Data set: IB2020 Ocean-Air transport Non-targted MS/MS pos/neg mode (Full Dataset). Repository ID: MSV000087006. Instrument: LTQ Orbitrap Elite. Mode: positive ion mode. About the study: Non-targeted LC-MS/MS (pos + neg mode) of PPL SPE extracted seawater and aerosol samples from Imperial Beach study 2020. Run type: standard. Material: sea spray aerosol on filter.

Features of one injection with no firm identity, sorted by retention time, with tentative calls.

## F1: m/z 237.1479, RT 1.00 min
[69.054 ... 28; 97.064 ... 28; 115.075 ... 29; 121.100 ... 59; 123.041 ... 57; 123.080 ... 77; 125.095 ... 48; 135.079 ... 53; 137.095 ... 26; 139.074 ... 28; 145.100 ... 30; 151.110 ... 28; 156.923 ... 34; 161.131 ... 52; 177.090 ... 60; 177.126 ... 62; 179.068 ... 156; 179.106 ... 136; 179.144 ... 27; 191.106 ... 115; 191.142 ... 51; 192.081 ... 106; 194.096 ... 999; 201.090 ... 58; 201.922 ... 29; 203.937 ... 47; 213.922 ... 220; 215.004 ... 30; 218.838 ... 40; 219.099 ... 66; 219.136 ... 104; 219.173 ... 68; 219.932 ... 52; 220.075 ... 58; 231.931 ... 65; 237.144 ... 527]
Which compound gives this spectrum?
Tentative composition C14H21O3+.

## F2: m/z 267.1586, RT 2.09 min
[57.924 ... 58; 92.861 ... 62; 109.065 ... 149 (C7H9O+ (loss of C8H14O3)); 111.044 ... 76 (C6H7O2+ (loss of C9H16O2)); 121.101 ... 145 (C9H13+ (loss of C6H10O4)); 123.080 ... 429 (C8H11O+ (loss of C7H12O3)); 123.117 ... 94 (C9H15+ (loss of C6H8O4)); 128.147 ... 62; 133.101 ... 79 (C10H13+ (loss of C5H10O4)); 135.080 ... 78 (C9H11O+ (loss of C6H12O3)); 137.097 ... 115; 139.112 ... 67 (C9H15O+ (loss of C6H8O3)); 141.091 ... 72 (C8H13O2+ (loss of C7H10O2)); 143.107 ... 65 (C8H15O2+ (loss of C7H8O2)); 155.961 ... 66; 156.918 ... 59; 161.094 ... 67 (C11H13O+ (loss of C4H10O3)); 161.132 ... 70 (C12H17+ (loss of C3H6O4)); 163.111 ... 119 (C11H15O+ (loss of C4H8O3)); 167.108 ... 69; 169.086 ... 999 (C9H13O3+ (loss of C6H10O)); 179.104 ... 423; 185.134 ... 77; 189.127 ... 74 (C13H17O+ (loss of C2H6O3)); 203.144 ... 134; 207.101 ... 97 (C12H15O3+ (loss of C3H8O)); 209.078 ... 827; 209.118 ... 115; 221.117 ... 127 (C13H17O3+ (loss of C2H6O)); 231.139 ... 71; 249.111 ... 228; 249.148 ... 173 (C15H21O3+ (loss of H2O)); 249.186 ... 104]
What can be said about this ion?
Likely formula C15H22O4 ([M+H]+, ion C15H23O4+).

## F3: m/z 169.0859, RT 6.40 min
[61.912 ... 50; 81.070 ... 79 (C6H9+ (loss of C3H4O3)); 109.064 ... 538 (C7H9O+ (loss of C2H4O2)); 111.044 ... 90 (C6H7O2+ (loss of C3H6O)); 117.093 ... 60; 121.043 ... 46; 123.080 ... 508 (C8H11O+ (loss of CH2O2)); 127.075 ... 238 (C7H11O2+ (loss of C2H2O)); 141.054 ... 49 (C7H9O3+ (loss of C2H4)); 141.091 ... 152 (C8H13O2+ (loss of CO)); 141.849 ... 50; 145.032 ... 52; 151.075 ... 280 (C9H11O2+ (loss of H2O)); 154.103 ... 44; 169.086 ... 999 (C9H13O3+ precursor)]
What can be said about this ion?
Likely formula C9H12O3 ([M+H]+, ion C9H13O3+).
Chance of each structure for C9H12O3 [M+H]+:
- 3-methyl-2-(3-oxobutyl)-2H-furan-5-one, CC(=O)CCC1OC(=O)C=C1C (0.11)
- 3,5-dimethyl-5-(2-oxopropyl)furan-2-one, CC(=O)CC1(C)C=C(C)C(=O)O1 (0.04)
- 8-oxaspiro[4.5]decane-7,9-dione, O=C1CC2(CCCC2)CC(=O)O1 (0.03)
- not listed (0.82)

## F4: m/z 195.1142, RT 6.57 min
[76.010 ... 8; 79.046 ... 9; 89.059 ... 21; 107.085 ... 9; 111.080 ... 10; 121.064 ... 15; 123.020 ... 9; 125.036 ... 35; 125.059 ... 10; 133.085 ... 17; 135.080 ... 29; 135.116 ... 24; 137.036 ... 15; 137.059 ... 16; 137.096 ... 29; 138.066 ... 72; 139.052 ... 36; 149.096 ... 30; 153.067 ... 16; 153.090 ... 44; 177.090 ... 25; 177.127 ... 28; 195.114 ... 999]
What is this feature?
Tentative composition C8H20O3P+. This spectrum alone may not be enough to confirm it.

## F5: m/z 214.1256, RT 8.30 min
[69.955 ... 58; 96.098 ... 67; 102.000 ... 574 (C3H4NOS+ (loss of C8H16)); 104.943 ... 58; 106.873 ... 63; 158.049 ... 159; 183.918 ... 58; 214.126 ... 999 (C11H20NOS+ precursor)]
Best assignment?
[M+H]+ of C11H19NOS; best candidate, uncertain: Octhilinone, CCCCCCCCn1sccc1=O.
Chance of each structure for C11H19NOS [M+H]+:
- Octhilinone, CCCCCCCCn1sccc1=O (0.64)
- not listed (0.36)

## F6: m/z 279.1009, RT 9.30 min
[54.083 ... 11; 59.984 ... 10; 68.064 ... 11; 77.978 ... 12; 84.054 ... 14; 109.100 ... 19; 121.101 ... 13; 135.116 ... 21; 137.095 ... 38; 139.111 ... 21; 144.138 ... 12; 167.085 ... 99 (C13H11+ (loss of C5H4O3)); 173.131 ... 12; 179.085 ... 21; 185.893 ... 14; 195.079 ... 224 (C14H11O+ (loss of C4H4O2)); 219.172 ... 14; 221.115 ... 20; 223.074 ... 999 (C15H11O2+ (loss of C3H4O)); 233.059 ... 155 (C16H9O2+ (loss of C2H6O)); 251.069 ... 358 (C16H11O3+ (loss of C2H4)); 261.146 ... 24; 261.220 ... 32; 268.909 ... 14; 272.890 ... 17]
Identity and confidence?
Likely formula C18H14O3 ([M+H]+, ion C18H15O3+).
Chance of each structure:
- 2-ethoxy-3-phenylnaphthalene-1,4-dione, CCOC1=C(c2ccccc2)C(=O)c2ccccc2C1=O as [M+H]+ (0.49)
- 2-ethoxy-6-phenylnaphthalene-1,4-dione, CCOC1=CC(=O)c2cc(-c3ccccc3)ccc2C1=O as [M+H]+ (0.07)
- ethyl 2-[3-(2-hydroxyphenyl)prop-2-enoyl]benzoate, CCOC(=O)c1ccccc1C(=O)C=Cc1ccccc1O as [M+H-H2O]+ (0.04)
- CCOC1=C(c2ccccc2)C(=O)C(=O)c2ccccc21 as [M+H]+ (in silico) (0.03)
- not listed (0.37)

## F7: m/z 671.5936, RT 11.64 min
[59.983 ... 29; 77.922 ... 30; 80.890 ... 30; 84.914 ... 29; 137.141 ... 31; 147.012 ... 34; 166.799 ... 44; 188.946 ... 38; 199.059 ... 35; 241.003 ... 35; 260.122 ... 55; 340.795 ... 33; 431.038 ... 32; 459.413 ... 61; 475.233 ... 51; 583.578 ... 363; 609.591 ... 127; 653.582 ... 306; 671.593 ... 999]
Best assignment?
Reads as inorganic or metal-containing ion.

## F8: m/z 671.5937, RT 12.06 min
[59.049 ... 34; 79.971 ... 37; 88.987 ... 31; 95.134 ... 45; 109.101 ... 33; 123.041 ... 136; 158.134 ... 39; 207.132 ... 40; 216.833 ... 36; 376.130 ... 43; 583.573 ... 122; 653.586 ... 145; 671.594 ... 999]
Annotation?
Tentative composition C42H80NaO4+. Another ion of the same compound would help confirm this.
